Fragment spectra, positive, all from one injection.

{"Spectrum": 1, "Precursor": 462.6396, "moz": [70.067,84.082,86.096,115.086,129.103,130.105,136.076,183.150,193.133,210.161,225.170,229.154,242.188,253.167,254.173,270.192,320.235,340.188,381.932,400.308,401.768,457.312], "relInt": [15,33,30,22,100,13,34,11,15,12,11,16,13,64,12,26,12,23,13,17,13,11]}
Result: Small ions: 136.076 C8H10NO+, 115.086 C5H11N2O+, 86.096 C5H12N+. Formula: undetermined. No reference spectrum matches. It comes off at 3.6 min.

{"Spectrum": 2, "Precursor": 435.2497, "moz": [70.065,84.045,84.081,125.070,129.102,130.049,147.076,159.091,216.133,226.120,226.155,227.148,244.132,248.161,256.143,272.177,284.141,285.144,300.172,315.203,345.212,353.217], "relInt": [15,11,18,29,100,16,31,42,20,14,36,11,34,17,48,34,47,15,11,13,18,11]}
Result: Small ions: 159.091 C10H11N2+, 147.076 C5H11N2O3+, 130.049 C5H8NO3+, 84.081 C5H10N+, 70.065 C4H8N+. Formula: undetermined. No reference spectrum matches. It comes off at 3.5 min.

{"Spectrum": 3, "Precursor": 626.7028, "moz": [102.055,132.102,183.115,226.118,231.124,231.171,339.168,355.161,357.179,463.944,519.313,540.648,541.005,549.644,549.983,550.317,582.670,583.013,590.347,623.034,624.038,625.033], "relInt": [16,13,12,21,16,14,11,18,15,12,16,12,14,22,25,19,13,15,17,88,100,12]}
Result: Small ions: 132.102 C6H14NO2+, 102.055 C4H8NO2+. Formula: undetermined. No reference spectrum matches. It comes off at 3.3 min.

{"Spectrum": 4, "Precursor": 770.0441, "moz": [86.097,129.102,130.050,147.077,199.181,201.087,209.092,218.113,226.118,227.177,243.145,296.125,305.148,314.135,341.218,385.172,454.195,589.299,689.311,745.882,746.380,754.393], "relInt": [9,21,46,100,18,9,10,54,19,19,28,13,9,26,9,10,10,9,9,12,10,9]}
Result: Small ions: 130.050 C5H8NO3+, 129.102 C6H13N2O+, 86.097 C5H12N+. Formula: undetermined. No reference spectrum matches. It comes off at 3.3 min.

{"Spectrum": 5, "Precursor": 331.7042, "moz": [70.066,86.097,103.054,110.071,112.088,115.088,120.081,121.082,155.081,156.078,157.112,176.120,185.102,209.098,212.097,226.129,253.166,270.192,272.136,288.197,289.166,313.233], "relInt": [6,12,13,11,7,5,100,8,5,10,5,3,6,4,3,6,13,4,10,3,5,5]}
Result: Small ions: 120.081 C8H10N+, 110.071 C5H8N3+, 103.054 C8H7+. Formula: undetermined. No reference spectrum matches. It comes off at 3.5 min.

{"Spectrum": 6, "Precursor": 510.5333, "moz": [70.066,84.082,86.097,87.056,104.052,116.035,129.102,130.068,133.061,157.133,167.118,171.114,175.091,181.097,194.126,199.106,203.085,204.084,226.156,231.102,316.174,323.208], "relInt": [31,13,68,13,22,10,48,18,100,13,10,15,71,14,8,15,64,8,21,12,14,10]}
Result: Small ions: 167.118 C9H15N2O+, 87.056 C3H7N2O+, 86.097 C5H12N+, 70.066 C4H8N+. Formula: undetermined. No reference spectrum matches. It comes off at 3.4 min.

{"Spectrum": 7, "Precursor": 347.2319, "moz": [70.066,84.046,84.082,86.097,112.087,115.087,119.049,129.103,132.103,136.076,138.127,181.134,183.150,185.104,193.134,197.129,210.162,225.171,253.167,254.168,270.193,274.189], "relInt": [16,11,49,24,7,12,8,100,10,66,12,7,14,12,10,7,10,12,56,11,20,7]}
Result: Small ions: 138.127 C9H16N+, 136.076 C8H10NO+, 129.103 C6H13N2O+, 70.066 C4H8N+. Candidate ion formulas, none certain: C20H31N2O3+ 0.17. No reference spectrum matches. It comes off at 3.5 min.

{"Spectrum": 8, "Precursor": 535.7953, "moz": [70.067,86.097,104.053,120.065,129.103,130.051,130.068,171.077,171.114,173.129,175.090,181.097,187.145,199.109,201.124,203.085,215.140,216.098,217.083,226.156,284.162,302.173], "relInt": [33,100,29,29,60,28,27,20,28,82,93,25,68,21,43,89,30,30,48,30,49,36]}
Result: Small ions: 129.103 C6H13N2O+, 120.065 C4H10NO3+. Formula: undetermined. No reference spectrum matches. It comes off at 3.5 min.

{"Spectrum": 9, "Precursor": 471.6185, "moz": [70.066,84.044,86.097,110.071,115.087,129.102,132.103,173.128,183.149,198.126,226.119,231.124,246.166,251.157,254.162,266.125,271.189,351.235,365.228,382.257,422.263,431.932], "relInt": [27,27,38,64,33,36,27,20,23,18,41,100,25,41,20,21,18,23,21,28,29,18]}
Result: Small ions: 173.128 C8H17N2O2+, 129.102 C6H13N2O+, 115.087 C5H11N2O+, 86.097 C5H12N+, 84.044 C4H6NO+. Formula: undetermined. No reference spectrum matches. It comes off at 3.5 min.

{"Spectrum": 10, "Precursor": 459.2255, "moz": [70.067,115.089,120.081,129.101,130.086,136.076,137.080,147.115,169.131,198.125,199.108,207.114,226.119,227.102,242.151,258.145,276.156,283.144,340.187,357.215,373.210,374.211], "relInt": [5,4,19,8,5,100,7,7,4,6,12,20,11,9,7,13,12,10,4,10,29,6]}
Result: Small ions: 136.076 C8H10NO+, 130.086 C6H12NO2+, 120.081 C8H10N+. Formula: undetermined. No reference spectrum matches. It comes off at 3.5 min.

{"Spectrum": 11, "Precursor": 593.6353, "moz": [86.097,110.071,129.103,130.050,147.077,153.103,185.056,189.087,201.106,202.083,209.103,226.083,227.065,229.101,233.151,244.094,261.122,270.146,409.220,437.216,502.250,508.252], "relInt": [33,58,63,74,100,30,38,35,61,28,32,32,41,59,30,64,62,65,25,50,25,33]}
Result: Small ions: 130.050 C5H8NO3+, 129.103 C6H13N2O+, 86.097 C5H12N+. Formula: undetermined. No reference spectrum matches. It comes off at 3.4 min.

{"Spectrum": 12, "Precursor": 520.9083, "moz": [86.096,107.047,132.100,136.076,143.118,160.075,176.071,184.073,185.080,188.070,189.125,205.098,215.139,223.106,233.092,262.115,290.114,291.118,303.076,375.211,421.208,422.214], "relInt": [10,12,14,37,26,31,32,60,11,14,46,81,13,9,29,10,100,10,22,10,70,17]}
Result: Small ions: 143.118 C7H15N2O+, 136.076 C8H10NO+, 86.096 C5H12N+. Formula: undetermined. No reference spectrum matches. It comes off at 3.5 min.

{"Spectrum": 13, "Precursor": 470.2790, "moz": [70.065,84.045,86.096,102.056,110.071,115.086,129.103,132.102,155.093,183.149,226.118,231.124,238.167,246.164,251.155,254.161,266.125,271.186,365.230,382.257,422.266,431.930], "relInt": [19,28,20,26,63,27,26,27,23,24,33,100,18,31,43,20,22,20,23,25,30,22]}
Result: Small ions: 132.102 C6H14NO2+, 115.086 C5H11N2O+, 110.071 C5H8N3+, 86.096 C5H12N+, 84.045 C4H6NO+, 70.065 C4H8N+. Formula: undetermined. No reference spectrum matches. It comes off at 3.3 min.

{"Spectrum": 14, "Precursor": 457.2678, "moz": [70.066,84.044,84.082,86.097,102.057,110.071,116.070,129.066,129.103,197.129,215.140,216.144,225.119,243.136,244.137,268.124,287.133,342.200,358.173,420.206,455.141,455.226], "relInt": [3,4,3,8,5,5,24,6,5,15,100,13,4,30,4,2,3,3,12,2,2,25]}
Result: Likely formula C21H36N4O7 ([M+H]+, ion C21H37N4O7+). Class: Carboxylic acids and derivatives. (p = 0.89). It comes off at 3.4 min.
Ranked candidates for C21H36N4O7 [M+H]+: CCC(C)C(NC(=O)C(N)CCC(=O)O)C(=O)NC(C(=O)N1CCCC1C(=O)O)C(C)C (in silico), p=0.08 | CC(C)CC(NC(=O)C(N)CCC(=O)O)C(=O)NC(C(=O)N1CCCC1C(=O)O)C(C)C (in silico), p=0.06 | none of these, p=0.86
Peaks: 86.097 C5H12N+ | 110.071 C5H8N3+ | 116.070 C5H10NO2+ | 129.066 C5H9N2O2+ | 129.103 C6H13N2O+ | 215.140 C13H17N3+• | 243.136 C14H17N3O+• | 358.173 C16H26N2O7+•

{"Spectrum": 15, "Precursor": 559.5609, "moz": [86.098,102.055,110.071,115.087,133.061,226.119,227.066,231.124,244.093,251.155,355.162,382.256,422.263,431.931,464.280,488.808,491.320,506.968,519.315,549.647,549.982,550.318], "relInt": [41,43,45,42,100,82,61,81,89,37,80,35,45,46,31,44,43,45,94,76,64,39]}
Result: Small ions: 115.087 C5H11N2O+, 110.071 C5H8N3+, 102.055 C4H8NO2+. Formula: undetermined. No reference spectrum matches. It comes off at 3.3 min.

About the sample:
Source given for the study: food metagenome
MS platform: maXis
Material: food
Method: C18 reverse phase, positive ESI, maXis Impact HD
Extract: ethanol-water
Data set: GFOP - Food - Plate1-26;28
